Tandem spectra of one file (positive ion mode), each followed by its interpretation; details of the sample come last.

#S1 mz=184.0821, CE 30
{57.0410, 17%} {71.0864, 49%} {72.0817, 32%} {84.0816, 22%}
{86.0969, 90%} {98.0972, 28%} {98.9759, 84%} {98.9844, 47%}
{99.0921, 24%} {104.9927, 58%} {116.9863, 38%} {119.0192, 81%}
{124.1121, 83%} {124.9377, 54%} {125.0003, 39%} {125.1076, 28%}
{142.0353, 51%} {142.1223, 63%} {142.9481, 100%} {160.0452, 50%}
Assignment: Precursor loses C3H6 to 142.0353. The spectrum may be mixed. RT 14.4 min.

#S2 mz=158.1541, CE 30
{58.0661, 28%} [C3H8N+] {59.0500, 7%} [C3H7O+ (loss of C6H13N)] {70.0660, 44%} [C4H8N+ (loss of C5H12O)] {71.0864, 21%} [C5H11+ (loss of C4H9NO)]
{72.0815, 15%} [C4H10N+ (loss of C5H10O)] {82.0658, 9%} [C5H8N+ (loss of C4H12O)] {86.0970, 12%} [C5H12N+ (loss of C4H8O)] {96.0814, 100%} [C6H10N+ (loss of C3H10O)]
{97.0847, 10%} {98.0970, 12%} [C6H12N+ (loss of C3H8O)] {98.9848, 13%} {100.1124, 15%} [C6H14N+ (loss of C3H6O)]
{109.1018, 7%} [C8H13+ (loss of CH7NO)] {116.1075, 10%} [C6H14NO+ (loss of C3H6)] {118.1229, 49%} [C6H16NO+ (loss of C3H4)] {127.1118, 7%} [C8H15O+ (loss of CH5N)]
{131.1181, 7%} {138.1276, 10%} {155.1544, 72%} {156.1385, 46%}
{156.1579, 17%} {158.1539, 20%} [precursor]
Assignment: Ion C9H20NO+, likely [M+H]+ of C9H19NO; structure open. The spectrum may be mixed. RT 14.4 min.

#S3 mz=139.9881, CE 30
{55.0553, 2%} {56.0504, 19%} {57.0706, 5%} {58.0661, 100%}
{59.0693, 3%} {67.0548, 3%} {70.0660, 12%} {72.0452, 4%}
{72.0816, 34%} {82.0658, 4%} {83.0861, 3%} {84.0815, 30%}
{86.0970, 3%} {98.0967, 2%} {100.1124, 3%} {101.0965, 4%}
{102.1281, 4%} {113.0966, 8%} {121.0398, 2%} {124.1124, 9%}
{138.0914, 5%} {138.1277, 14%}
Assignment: Not annotated. The spectrum may be mixed. RT 14.4 min.

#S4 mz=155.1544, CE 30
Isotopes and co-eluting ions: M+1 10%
{56.0505, 4%} [C3H6N+ (loss of C6H13N)] {57.0708, 3%} [C4H9+ (loss of C5H10N2)] {58.0661, 22%} [C3H8N+ (loss of C6H11N)] {70.0659, 18%} [C4H8N+ (loss of C5H11N)]
{71.0863, 20%} [C5H11+ (loss of C4H8N2)] {72.0450, 3%} {72.0816, 11%} [C4H10N+ (loss of C5H9N)] {73.0769, 4%} [C3H9N2+ (loss of C6H10)]
{82.0659, 7%} [C5H8N+ (loss of C4H11N)] {83.0861, 3%} [C6H11+ (loss of C3H8N2)] {84.0814, 4%} [C5H10N+ (loss of C4H9N)] {86.0971, 11%} [C5H12N+ (loss of C4H7N)]
{96.0813, 54%} [C6H10N+ (loss of C3H9N)] {97.0847, 3%} {98.0970, 7%} [C6H12N+ (loss of C3H7N)] {109.1016, 3%} [C8H13+ (loss of CH6N2)]
{113.1078, 4%} [C6H13N2+ (loss of C3H6)] {114.0917, 6%} {127.1120, 4%} {138.1278, 14%} [C9H16N+ (loss of NH3)]
{153.1387, 67%} {155.1543, 100%} [precursor]
Assignment: Composition C9H19N2+; not identified further. RT 14.4 min.

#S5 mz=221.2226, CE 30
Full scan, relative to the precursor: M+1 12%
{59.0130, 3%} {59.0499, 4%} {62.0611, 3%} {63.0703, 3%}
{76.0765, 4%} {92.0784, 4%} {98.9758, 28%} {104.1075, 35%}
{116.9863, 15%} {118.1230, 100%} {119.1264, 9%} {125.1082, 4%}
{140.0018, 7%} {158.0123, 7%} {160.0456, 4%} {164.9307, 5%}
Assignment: Small ions: 118.1230 C6H16NO+, 104.1075 C5H14NO+. RT 14.4 min.

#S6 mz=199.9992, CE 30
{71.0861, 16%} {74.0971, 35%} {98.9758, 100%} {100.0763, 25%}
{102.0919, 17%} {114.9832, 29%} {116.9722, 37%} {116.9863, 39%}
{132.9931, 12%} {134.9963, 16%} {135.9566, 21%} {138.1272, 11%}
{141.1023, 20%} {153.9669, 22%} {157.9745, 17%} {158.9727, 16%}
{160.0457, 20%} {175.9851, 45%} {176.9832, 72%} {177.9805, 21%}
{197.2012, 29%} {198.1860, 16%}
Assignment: Likely inorganic or metal-containing ion. The spectrum may be mixed. RT 14.4 min.

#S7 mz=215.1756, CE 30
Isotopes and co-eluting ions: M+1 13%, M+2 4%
{88.0761, 38%} [C4H10NO+] {88.1127, 39%} [C5H14N+] {98.9758, 53%} {103.9409, 36%}
{114.0917, 73%} [C6H12NO+] {155.1180, 44%} [C8H15N2O+ (loss of C3H8O)] {215.1751, 100%} [precursor]
Assignment: Ion C11H23N2O2+, likely [M+H]+ of C11H22N2O2; structure open. RT 14.4 min.

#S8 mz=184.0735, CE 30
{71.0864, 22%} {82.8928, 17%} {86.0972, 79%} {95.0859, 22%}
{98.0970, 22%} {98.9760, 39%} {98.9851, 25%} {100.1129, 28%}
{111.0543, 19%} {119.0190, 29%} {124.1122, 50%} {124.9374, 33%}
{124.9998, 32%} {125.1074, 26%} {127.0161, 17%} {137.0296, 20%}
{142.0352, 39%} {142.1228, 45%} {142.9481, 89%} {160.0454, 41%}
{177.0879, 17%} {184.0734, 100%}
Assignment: Best ion formula, uncertain: C5H15NO4P+. This spectrum alone may not be enough to confirm it. Some main peaks are unassigned, so the spectrum may be mixed. The spectrum may be mixed. RT 14.4 min.

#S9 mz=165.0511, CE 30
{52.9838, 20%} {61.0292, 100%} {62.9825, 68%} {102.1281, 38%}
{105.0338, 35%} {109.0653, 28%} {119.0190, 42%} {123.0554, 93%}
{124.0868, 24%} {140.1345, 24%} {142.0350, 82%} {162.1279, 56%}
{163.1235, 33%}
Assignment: Small ions: 109.0653 C7H9O+, 61.0292 C2H5O2+. The spectrum may be mixed. RT 14.4 min.

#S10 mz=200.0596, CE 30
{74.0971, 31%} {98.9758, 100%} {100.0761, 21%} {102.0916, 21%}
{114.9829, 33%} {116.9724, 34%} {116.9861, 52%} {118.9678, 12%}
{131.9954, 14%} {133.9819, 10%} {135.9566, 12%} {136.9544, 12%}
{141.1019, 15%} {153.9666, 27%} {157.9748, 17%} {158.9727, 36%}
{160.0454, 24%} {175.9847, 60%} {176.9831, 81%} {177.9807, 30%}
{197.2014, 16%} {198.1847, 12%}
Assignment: Small ions: 102.0916 C5H12NO+, 74.0971 C4H12N+. The spectrum may be mixed. RT 14.4 min.

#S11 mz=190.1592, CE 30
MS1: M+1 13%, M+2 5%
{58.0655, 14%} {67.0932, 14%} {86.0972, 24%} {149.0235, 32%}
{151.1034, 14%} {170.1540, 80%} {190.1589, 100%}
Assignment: Precursor loses HF to 170.1540. Small ions: 86.0972 C5H12N+, 58.0655 C3H8N+. RT 14.4 min.

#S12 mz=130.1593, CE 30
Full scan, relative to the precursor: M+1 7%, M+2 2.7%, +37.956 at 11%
{56.0504, 4%} {58.0660, 29%} [C3H8N+ (loss of C5H12)] {70.0659, 7%} {72.0815, 64%} [C4H10N+ (loss of C4H10)]
{73.0894, 3%} {86.0970, 96%} [C5H12N+ (loss of C3H8)] {88.0763, 3%} {88.1127, 41%} [C5H14N+ (loss of C3H6)]
{89.1160, 3%} {90.0919, 100%} {99.0809, 4%} {100.1125, 12%} [C6H14N+ (loss of C2H6)]
{114.1280, 7%} [C7H16N+ (loss of CH4)] {115.1359, 9%} {127.1231, 20%} {128.1070, 4%}
{128.1267, 5%} {130.1591, 14%} [precursor]
Assignment: Composition C8H20N+; not identified further. Likely class: Organonitrogen compounds. RT 14.4 min.
Structure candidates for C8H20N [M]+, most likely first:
diethyl-methyl-propylazanium, CCC[N+](C)(CC)CC: 0.06
Tetraethylammonium, CC[N+](CC)(CC)CC: 0.04
other: 0.90

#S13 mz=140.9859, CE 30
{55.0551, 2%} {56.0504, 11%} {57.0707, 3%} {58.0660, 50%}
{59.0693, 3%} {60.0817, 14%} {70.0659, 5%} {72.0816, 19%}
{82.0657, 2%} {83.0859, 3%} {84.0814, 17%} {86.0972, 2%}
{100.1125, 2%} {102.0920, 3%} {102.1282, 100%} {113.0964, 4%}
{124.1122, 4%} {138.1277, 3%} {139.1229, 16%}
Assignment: Not annotated. The spectrum may be mixed. RT 14.4 min.

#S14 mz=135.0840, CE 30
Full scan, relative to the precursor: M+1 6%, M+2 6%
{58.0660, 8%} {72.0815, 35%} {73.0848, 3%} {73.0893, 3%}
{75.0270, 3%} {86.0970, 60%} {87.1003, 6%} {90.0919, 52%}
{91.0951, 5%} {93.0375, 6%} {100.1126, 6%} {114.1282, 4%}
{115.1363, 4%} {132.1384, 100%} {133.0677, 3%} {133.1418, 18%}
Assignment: Small ions: 72.0815 C4H10N+, 58.0660 C3H8N+. RT 14.5 min.

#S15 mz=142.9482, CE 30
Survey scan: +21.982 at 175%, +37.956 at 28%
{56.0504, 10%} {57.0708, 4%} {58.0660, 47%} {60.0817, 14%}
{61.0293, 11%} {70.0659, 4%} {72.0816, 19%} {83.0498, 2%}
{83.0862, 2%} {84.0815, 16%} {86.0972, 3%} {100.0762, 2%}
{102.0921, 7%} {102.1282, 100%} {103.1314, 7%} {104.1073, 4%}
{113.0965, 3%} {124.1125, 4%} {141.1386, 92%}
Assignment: No confident match or formula. RT 14.5 min.

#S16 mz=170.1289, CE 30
{57.0707, 4%} [C4H9+] {70.0658, 10%} [C4H8N+] {71.0862, 6%} [C5H11+ (loss of C3H5N3O)] {72.0452, 13%} [C3H6NO+ (loss of C5H10N2)]
{72.0815, 11%} [C4H10N+ (loss of C4H6N2O)] {83.0862, 26%} [C6H11+ (loss of C2H5N3O)] {84.0813, 12%} [C5H10N+ (loss of C3H6N2O)] {86.0972, 10%} [C5H12N+ (loss of C3H4N2O)]
{89.0716, 22%} [C3H9N2O+ (loss of C5H7N)] {100.1125, 7%} [C6H14N+ (loss of C2H2N2O)] {110.0968, 27%} [C7H12N+ (loss of CH4N2O)] {111.0921, 59%} [C6H11N2+ (loss of C2H5NO)]
{112.1124, 12%} [C7H14N+ (loss of CH2N2O)] {123.1171, 80%} {124.1202, 9%} {127.1234, 3%}
{128.9535, 5%} {132.1384, 5%} {141.1274, 100%} {142.1309, 14%}
{167.1544, 5%} {170.1297, 6%} [precursor]
Assignment: Best ion formula, uncertain: C8H16N3O+. The spectrum may be mixed. RT 14.5 min.

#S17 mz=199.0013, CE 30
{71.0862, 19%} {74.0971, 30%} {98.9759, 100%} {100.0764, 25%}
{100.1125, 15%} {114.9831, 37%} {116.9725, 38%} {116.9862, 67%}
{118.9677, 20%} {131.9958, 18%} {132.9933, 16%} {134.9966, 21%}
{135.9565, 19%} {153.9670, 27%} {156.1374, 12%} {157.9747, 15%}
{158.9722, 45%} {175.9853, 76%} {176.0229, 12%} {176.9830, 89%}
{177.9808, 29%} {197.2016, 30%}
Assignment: Likely inorganic or metal-containing ion. The spectrum may be mixed. RT 14.5 min.

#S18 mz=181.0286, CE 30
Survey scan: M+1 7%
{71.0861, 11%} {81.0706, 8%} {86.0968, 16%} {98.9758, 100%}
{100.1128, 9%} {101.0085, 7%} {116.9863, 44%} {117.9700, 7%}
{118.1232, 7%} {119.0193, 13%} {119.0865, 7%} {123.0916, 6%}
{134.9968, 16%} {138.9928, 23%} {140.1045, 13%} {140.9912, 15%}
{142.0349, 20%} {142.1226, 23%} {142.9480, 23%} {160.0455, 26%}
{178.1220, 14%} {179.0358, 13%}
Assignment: Reads as calcium adduct ion (CaC6H9N2O2+). RT 14.5 min.

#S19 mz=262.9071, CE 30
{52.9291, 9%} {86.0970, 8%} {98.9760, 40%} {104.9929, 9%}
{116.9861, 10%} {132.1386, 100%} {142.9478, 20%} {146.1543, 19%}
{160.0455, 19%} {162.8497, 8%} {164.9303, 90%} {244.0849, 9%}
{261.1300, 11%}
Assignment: Precursor loses H3PO4 to 164.9303. The spectrum may be mixed. RT 14.5 min.

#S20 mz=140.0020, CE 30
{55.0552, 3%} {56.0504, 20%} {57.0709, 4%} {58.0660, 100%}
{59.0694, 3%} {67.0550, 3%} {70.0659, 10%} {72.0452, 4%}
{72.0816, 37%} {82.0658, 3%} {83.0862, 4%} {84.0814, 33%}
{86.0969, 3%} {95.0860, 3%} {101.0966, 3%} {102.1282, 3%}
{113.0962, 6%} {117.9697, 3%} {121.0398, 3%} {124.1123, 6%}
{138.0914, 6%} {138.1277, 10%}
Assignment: No confident match or formula. The spectrum may be mixed. RT 14.5 min.

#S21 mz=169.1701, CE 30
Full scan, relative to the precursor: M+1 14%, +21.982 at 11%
{70.0659, 11%} [C4H8N+ (loss of C6H13N)] {71.0864, 5%} [C5H11+ (loss of C5H10N2)] {72.0452, 12%} {72.0814, 7%} [C4H10N+ (loss of C6H11N)]
{83.0861, 31%} [C6H11+ (loss of C4H10N2)] {84.0814, 14%} [C5H10N+ (loss of C5H11N)] {86.0970, 11%} [C5H12N+ (loss of C5H9N)] {89.0716, 29%}
{100.1125, 6%} [C6H14N+ (loss of C4H7N)] {110.0968, 23%} [C7H12N+ (loss of C3H9N)] {111.0921, 79%} [C6H11N2+ (loss of C4H10)] {112.0953, 5%}
{112.1122, 13%} [C7H14N+ (loss of C3H7N)] {123.1170, 90%} [C9H15+ (loss of CH6N2)] {124.1204, 7%} {127.1228, 6%} [C7H15N2+ (loss of C3H6)]
{128.1070, 7%} {128.9536, 7%} {141.1273, 100%} {142.1310, 9%}
{167.1542, 15%} {169.1698, 29%} [precursor]
Assignment: Best ion formula, uncertain: C10H21N2+. RT 14.5 min.

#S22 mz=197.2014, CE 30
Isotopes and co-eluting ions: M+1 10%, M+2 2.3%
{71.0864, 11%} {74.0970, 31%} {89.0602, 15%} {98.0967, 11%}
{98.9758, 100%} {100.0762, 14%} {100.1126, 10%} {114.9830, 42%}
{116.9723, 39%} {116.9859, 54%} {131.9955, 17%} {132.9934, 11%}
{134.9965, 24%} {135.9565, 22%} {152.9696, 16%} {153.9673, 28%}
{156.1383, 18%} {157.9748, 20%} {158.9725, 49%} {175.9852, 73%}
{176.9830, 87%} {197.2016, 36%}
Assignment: Best ion formula, uncertain: C12H25N2+. This spectrum alone may not be enough to confirm it. Some main peaks are unassigned, so the spectrum may be mixed. RT 14.5 min.

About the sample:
Organism or sample type: Homo sapiens
MS platform: Thermo Q Exactive Orbitrap
Material: cultured cells
Strain: THP1
Genotype: IFITM3 overexpression
This injection: chromatography: Reversed phase; ACQUITY UPLC HSS T3 (150 x 2.1mm,1.8um); group: THP1 Oe-IFITM3
Title: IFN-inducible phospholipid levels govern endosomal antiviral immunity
